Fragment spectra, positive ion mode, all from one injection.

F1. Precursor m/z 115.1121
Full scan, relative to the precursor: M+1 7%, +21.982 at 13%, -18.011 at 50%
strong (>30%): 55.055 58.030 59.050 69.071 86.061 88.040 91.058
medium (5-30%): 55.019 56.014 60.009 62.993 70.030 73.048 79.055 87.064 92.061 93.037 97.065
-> Ion C7H15O+, likely [M+H]+ of C7H14O; structure open. Some main peaks are unassigned, so the spectrum may be mixed. It comes off at 23 s. Collision energy 55.

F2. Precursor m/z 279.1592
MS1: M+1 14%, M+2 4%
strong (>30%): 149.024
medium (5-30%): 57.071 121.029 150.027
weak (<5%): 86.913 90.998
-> Ion C16H23O4+, likely [M+H]+ of C16H22O4; structure open. Class: Benzene and substituted derivatives. It comes off at 24 s. Collision energy 55.
Chance of each structure for C16H22O4 [M+H]+: 30% Dibutyl phthalate, CCCCOC(=O)c1ccccc1C(=O)OCCCC; 9% Diisobutyl phthalate, CC(C)COC(=O)c1ccccc1C(=O)OCC(C)C; 61% not listed
Annotated peaks: 149.024: C8H5O3+; 121.029: C7H5O2+; 57.071: C4H9+

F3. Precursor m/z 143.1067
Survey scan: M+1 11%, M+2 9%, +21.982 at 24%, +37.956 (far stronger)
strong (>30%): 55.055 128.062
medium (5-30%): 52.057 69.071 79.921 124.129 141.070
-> Ion C8H15O2+, likely [M+H]+ of C8H14O2; structure open. Some main peaks are unassigned, so the spectrum may be mixed. It comes off at 24 s. Collision energy 55.

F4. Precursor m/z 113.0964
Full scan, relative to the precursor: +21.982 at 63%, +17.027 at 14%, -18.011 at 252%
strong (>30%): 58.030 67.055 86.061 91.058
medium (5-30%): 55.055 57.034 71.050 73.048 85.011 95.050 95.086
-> Ion formula probably C7H13O+. The call may need more than this one scan. Some main peaks are unassigned, so the spectrum may be mixed. It comes off at 25 s. Collision energy 55.

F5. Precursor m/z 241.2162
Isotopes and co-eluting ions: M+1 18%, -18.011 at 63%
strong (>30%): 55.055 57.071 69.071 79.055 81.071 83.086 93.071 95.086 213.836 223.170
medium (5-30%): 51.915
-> Ion C15H29O2+, likely [M+H]+ of C15H28O2; structure open. It comes off at 26 s. Collision energy 55.
Annotated peaks: 95.086: C7H11+; 93.071: C7H9+; 83.086: C6H11+; 81.071: C6H9+; 79.055: C6H7+; 69.071: C5H9+; 57.071: C4H9+; 55.055: C4H7+

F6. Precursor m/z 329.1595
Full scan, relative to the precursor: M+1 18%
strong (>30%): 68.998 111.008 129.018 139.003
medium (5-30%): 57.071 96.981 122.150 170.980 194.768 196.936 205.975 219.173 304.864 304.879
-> Low-mass fragments fit 111.008 C5H3O3+. Formula candidates: C16H25O7+, score 0.45. It comes off at 27 s. Collision energy 55.

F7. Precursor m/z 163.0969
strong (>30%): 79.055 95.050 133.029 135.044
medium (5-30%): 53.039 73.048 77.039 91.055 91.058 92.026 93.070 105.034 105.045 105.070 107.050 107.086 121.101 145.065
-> Low-mass fragments fit 105.045 C6H5N2+. The spectrum may be mixed. It comes off at 28 s. Collision energy 55.

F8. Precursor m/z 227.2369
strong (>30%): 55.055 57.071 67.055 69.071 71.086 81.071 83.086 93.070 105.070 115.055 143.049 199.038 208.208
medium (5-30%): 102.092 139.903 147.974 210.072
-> Ion formula probably C15H31O+. The spectrum may be mixed. It comes off at 30 s. Collision energy 55.
Annotated peaks: 83.086: C6H11+; 81.071: C6H9+; 71.086: C5H11+; 69.071: C5H9+; 67.055: C5H7+; 57.071: C4H9+; 55.055: C4H7+

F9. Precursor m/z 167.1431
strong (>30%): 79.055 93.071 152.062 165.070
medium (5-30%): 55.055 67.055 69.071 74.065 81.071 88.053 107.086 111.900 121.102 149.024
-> The ion is C11H19O+. The spectrum may be mixed. It comes off at 30 s. Collision energy 55.

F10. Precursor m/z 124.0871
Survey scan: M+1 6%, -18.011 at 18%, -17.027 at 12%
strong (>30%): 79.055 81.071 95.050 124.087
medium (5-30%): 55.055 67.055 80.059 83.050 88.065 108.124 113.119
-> Ion C6H10N3+, likely [M+H]+ of C6H9N3; structure open. It comes off at 31 s. Collision energy 55.

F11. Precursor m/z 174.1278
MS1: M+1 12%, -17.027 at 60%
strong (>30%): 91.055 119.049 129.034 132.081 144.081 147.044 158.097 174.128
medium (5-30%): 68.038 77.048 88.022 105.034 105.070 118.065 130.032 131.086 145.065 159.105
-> The ion is C12H16N+. It comes off at 31 s. Collision energy 55.

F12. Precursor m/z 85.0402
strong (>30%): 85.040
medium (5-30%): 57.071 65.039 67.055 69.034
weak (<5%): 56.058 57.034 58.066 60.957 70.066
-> Not annotated. The spectrum may be mixed. It comes off at 31 s. Collision energy 55.

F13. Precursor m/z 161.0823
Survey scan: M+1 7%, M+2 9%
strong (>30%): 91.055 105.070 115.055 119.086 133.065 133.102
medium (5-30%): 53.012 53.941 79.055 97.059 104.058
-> Ion formula probably C8H9N4+. This scan alone may not settle the call. It comes off at 32 s. Collision energy 55.

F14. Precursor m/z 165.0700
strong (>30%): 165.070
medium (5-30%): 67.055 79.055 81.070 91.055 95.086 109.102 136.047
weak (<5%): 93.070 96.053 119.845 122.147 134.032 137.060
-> The ion is C13H9+. Possibly formed in the source. The spectrum may be mixed. It comes off at 32 s. Collision energy 55.

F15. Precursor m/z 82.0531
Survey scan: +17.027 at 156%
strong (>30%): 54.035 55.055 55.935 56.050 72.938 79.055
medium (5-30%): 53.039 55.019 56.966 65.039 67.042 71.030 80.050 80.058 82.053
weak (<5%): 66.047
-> No confident match or formula. It comes off at 32 s. Collision energy 55.

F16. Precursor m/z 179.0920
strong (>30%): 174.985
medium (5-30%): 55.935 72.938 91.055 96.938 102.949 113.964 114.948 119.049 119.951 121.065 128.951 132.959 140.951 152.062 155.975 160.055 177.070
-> Unknown. The spectrum may be mixed. It comes off at 33 s. Collision energy 55.

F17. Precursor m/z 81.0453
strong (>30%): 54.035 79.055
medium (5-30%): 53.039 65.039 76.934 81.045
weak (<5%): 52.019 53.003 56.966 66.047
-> Mass differences fit HCN to 54.035. It comes off at 33 s. Collision energy 55.

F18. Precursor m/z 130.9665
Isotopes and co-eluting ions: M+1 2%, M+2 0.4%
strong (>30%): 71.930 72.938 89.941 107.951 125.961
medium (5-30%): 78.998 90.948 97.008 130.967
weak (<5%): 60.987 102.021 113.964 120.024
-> Likely inorganic or metal-containing ion. It comes off at 33 s. Collision energy 55.

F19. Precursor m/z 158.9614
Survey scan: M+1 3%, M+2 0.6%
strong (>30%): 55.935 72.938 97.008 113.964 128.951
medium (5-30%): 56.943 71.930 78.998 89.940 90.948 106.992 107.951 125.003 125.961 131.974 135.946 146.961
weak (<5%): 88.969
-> Likely inorganic or metal-containing ion. It comes off at 33 s. Collision energy 55.

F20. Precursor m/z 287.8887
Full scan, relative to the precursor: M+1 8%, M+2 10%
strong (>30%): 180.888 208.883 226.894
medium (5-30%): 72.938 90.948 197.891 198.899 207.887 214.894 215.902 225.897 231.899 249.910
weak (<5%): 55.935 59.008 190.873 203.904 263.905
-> Likely inorganic or metal-containing ion. It comes off at 33 s. Collision energy 55.

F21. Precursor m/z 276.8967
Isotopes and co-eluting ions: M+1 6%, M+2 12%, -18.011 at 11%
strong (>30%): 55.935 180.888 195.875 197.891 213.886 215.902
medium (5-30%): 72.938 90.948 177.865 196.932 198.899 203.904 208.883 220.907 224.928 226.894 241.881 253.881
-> Likely inorganic or metal-containing ion. It comes off at 33 s. Collision energy 55.

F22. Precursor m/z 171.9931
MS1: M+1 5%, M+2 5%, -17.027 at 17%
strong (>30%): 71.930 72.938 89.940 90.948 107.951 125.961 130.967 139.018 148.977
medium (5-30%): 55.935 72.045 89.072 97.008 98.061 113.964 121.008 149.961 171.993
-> Likely iron adduct ion: FeC4H8N2O2+. This scan alone may not settle the call. It comes off at 33 s. Collision energy 55.

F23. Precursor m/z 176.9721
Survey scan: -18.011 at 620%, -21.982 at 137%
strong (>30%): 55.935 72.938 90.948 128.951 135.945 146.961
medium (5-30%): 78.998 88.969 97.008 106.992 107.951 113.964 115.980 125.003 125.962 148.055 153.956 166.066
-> Likely inorganic or metal-containing ion. It comes off at 33 s. Collision energy 55.

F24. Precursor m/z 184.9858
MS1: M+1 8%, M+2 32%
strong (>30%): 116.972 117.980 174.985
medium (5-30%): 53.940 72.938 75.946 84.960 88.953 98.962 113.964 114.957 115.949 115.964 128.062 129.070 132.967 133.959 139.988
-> Likely inorganic or metal-containing ion. It comes off at 34 s. Collision energy 55.

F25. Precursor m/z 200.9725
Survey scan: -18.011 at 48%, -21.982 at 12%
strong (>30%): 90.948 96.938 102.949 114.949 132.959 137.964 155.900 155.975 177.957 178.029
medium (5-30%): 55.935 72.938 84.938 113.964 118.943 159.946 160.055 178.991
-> Likely inorganic or metal-containing ion. It comes off at 34 s. Collision energy 55.

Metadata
Source: Bacteroides thetaiotaomicron
Instrument: Thermo Q-Exactive HF
Treatment: 13C-labelled inulin tracer
Strain: ATCC 29148
Method: Fmoc-derivatization-LC-HRMS
Material: microbial cells
Time: 24 h
This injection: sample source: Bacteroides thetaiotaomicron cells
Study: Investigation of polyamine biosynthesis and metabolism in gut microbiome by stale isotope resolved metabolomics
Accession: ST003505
